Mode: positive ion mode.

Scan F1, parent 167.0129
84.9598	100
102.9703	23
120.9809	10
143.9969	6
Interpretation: Likely inorganic or metal-containing ion. It comes off at 2.1 min.

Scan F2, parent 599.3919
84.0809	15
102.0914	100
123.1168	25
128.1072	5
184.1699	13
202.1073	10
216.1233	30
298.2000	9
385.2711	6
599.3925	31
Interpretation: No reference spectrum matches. Tentative formulas, best first: C31H55N2O9+ (score 0.09, explains 85%). Fragments with one fitting formula: 123.1168 C9H15+, 102.0914 C5H12NO+, 84.0809 C5H10N+. It comes off at 2.1 min.

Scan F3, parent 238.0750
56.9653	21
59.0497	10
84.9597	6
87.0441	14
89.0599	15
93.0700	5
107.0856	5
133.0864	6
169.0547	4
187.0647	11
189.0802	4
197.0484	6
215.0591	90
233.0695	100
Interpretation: Likely metal adduct ion. It comes off at 2.2 min.

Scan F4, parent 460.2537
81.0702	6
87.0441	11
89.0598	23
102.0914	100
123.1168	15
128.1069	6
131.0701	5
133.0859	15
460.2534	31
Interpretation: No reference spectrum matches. Tentative formulas, best first: C22H38NO9+ (score 0.79, explains 92%). Under C22H38NO9+: assigned ions: 133.0859 C6H13O3+, 131.0701 C6H11O3+, 123.1168 C9H15+, 89.0598 C4H9O2+, 87.0441 C4H7O2+, 81.0702 C6H9+. It comes off at 2.2 min.

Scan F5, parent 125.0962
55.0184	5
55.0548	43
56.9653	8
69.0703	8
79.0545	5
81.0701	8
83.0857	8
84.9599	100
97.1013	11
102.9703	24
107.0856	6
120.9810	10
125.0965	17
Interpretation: Ion C8H13O+, likely [M+H]+ of C8H12O; structure open. Much of the strong signal is not assigned to this ion. It comes off at 2.3 min.

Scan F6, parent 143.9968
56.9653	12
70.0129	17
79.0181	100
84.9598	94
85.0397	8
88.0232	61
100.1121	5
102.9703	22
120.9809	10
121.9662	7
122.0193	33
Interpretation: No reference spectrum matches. No confident formula. Fragments with one fitting formula: 79.0181 C5H3O+. It comes off at 2.4 min.

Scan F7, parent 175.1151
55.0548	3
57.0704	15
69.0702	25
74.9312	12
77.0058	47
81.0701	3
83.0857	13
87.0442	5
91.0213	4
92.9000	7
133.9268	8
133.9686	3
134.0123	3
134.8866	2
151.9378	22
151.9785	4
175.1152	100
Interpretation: Ion formula probably C9H19OS+. It comes off at 2.4 min.
Assigned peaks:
175.1152 C9H19OS+ precursor
91.0213 C3H7OS+ (C6H12 lost)
83.0857 C6H11+ (C3H8OS lost)
81.0701 C6H9+ (C3H10OS lost)
77.0058 C2H5OS+ (C7H14 lost)
69.0702 C5H9+
57.0704 C4H9+
55.0548 C4H7+
Structure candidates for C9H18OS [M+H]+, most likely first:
CCCCCCCCC=S=O (in silico) 0.13
not listed 0.87

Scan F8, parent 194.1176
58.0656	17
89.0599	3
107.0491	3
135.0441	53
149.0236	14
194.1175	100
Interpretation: Ion C11H16NO2+, likely [M]+ of C11H16NO2; structure open. It comes off at 2.5 min.
Assigned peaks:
194.1175 C11H16NO2+ precursor
135.0441 C8H7O2+ (C3H9N lost)
107.0491 C7H7O+ (C4H9NO lost)
58.0656 C3H8N+
Structure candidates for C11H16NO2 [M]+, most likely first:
(4-carboxyphenyl)methyl-trimethylazanium, C[N+](C)(C)Cc1ccc(C(=O)O)cc1 0.57
(3-carboxyphenyl)methyl-trimethylazanium, C[N+](C)(C)Cc1cccc(C(=O)O)c1 0.06
not listed 0.37

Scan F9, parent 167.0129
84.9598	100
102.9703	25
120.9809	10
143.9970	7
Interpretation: Likely inorganic or metal-containing ion. It comes off at 2.5 min.

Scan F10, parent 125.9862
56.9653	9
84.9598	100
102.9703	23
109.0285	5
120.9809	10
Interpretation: Reads as calcium adduct ion (CaC3H4NO2+). It comes off at 2.5 min.

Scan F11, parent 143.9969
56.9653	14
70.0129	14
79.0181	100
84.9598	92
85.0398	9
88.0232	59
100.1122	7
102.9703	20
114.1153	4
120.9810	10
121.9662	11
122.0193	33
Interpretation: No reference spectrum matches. No confident formula. Fragments with one fitting formula: 79.0181 C5H3O+. It comes off at 2.6 min.

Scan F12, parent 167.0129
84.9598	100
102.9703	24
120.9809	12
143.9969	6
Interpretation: Likely inorganic or metal-containing ion. It comes off at 2.7 min.

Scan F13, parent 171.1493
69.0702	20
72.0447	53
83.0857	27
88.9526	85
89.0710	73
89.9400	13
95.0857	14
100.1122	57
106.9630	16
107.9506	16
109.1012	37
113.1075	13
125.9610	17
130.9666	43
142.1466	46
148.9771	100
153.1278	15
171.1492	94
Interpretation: Ion C9H19N2O+, likely [M+H]+ of C9H18N2O; structure open. It comes off at 2.7 min.
Assigned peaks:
171.1492 C9H19N2O+ precursor
113.1075 C6H13N2+ (C3H6O lost)
109.1012 C8H13+ (CH6N2O lost)
100.1122 C6H14N+ (C3H5NO lost)
95.0857 C7H11+ (C2H8N2O lost)
89.0710 C3H9N2O+ (C6H10 lost)
83.0857 C6H11+ (C3H8N2O lost)
72.0447 C3H6NO+ (C6H13N lost)
69.0702 C5H9+
Structure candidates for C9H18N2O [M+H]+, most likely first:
3-Cyclohexyl-1,1-dimethylurea, CN(C)C(=O)NC1CCCCC1 0.32
1-Cyclohexyl-3-ethylurea, CCNC(=O)NC1CCCCC1 0.04
not listed 0.64

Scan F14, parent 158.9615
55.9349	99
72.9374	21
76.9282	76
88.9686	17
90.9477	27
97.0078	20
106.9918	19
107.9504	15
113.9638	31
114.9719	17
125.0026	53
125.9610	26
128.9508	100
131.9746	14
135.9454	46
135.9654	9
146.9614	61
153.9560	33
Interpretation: Likely inorganic or metal-containing ion. It comes off at 2.7 min.

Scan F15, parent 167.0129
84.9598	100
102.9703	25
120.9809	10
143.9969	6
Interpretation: Likely inorganic or metal-containing ion. It comes off at 2.9 min.

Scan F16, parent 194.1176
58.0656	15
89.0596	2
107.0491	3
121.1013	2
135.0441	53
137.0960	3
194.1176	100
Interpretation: Ion C11H16NO2+, likely [M]+ of C11H16NO2; structure open. It comes off at 2.9 min.
Assigned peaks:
194.1176 C11H16NO2+ precursor
137.0960 C9H13O+ (C2H3NO lost)
135.0441 C8H7O2+ (C3H9N lost)
121.1013 C9H13+ (C2H3NO2 lost)
107.0491 C7H7O+ (C4H9NO lost)
58.0656 C3H8N+
Structure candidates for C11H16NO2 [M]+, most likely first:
(4-carboxyphenyl)methyl-trimethylazanium, C[N+](C)(C)Cc1ccc(C(=O)O)cc1 0.57
(3-carboxyphenyl)methyl-trimethylazanium, C[N+](C)(C)Cc1cccc(C(=O)O)c1 0.06
not listed 0.37

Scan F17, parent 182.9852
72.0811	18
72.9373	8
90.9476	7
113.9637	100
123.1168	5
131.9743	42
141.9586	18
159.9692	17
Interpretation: Likely inorganic or metal-containing ion. It comes off at 2.9 min.

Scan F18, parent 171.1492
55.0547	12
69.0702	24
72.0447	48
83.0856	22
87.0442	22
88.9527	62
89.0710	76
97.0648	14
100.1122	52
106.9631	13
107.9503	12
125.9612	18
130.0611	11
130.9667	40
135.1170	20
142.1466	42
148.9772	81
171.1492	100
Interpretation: Ion C9H19N2O+, likely [M+H]+ of C9H18N2O; structure open. It comes off at 2.9 min.
Assigned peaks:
171.1492 C9H19N2O+ precursor
100.1122 C6H14N+ (C3H5NO lost)
97.0648 C6H9O+ (C3H10N2 lost)
89.0710 C3H9N2O+ (C6H10 lost)
83.0856 C6H11+ (C3H8N2O lost)
72.0447 C3H6NO+ (C6H13N lost)
69.0702 C5H9+
55.0547 C4H7+
Structure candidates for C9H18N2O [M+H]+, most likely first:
3-Cyclohexyl-1,1-dimethylurea, CN(C)C(=O)NC1CCCCC1 0.32
1-Cyclohexyl-3-ethylurea, CCNC(=O)NC1CCCCC1 0.04
not listed 0.64

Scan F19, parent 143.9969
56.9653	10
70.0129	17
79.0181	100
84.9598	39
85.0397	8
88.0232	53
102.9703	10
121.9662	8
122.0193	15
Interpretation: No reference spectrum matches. No confident formula. Fragments with one fitting formula: 79.0181 C5H3O+. It comes off at 3.0 min.

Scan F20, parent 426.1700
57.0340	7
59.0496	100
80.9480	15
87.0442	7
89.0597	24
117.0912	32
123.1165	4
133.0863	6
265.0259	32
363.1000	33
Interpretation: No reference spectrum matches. Tentative formulas, best first: C27H24NO4+ (score 0.73, explains 68%). Under C27H24NO4+: assigned ions: 363.1000 C25H15O3+, 123.1165 C9H15+, 117.0912 C6H13O2+, 87.0442 C4H7O2+, 59.0496 C3H7O+, 57.0340 C3H5O+. It comes off at 3.0 min.

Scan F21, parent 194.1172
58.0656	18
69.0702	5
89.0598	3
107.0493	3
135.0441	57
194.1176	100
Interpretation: Ion C11H16NO2+, likely [M]+ of C11H16NO2; structure open. It comes off at 3.0 min.
Assigned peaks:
194.1176 C11H16NO2+ precursor
135.0441 C8H7O2+ (C3H9N lost)
107.0493 C7H7O+ (C4H9NO lost)
69.0702 C5H9+
58.0656 C3H8N+
Structure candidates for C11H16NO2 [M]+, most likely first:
(4-carboxyphenyl)methyl-trimethylazanium, C[N+](C)(C)Cc1ccc(C(=O)O)cc1 0.57
(3-carboxyphenyl)methyl-trimethylazanium, C[N+](C)(C)Cc1cccc(C(=O)O)c1 0.06
not listed 0.37

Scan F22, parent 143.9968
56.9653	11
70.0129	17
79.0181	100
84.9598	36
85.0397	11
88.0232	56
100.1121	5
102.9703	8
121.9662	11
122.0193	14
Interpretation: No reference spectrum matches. No confident formula. Fragments with one fitting formula: 79.0181 C5H3O+. It comes off at 3.1 min.

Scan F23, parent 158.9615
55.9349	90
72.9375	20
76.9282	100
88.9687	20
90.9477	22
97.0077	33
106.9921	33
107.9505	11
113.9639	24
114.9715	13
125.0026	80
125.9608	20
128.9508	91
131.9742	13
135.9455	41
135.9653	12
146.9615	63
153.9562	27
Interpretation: Likely inorganic or metal-containing ion. It comes off at 3.2 min.

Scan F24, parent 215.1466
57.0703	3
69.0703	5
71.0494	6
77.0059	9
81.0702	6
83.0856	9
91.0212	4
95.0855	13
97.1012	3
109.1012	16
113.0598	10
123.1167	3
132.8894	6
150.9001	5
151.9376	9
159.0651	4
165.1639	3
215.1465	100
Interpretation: Ion formula probably C12H23OS+. It comes off at 3.2 min.
Assigned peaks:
215.1465 C12H23OS+ precursor
165.1639 C12H21+ (H2OS lost)
123.1167 C9H15+ (C3H8OS lost)
109.1012 C8H13+
97.1012 C7H13+
95.0855 C7H11+
91.0212 C3H7OS+
83.0856 C6H11+
81.0702 C6H9+
77.0059 C2H5OS+
71.0494 C4H7O+
69.0703 C5H9+
57.0703 C4H9+

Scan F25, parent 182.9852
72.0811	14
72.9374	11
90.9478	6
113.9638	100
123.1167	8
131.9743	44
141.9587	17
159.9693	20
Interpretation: Likely inorganic or metal-containing ion. It comes off at 3.2 min.

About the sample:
Source given for the study: environmental samples
Instrument: Q Exactive
Preparation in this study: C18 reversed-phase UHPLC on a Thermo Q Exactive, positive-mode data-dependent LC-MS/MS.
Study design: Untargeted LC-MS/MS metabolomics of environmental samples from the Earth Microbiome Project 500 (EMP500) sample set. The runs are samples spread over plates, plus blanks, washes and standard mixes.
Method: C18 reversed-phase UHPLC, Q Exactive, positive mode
Title: EMP 500 Metabolomics
Repository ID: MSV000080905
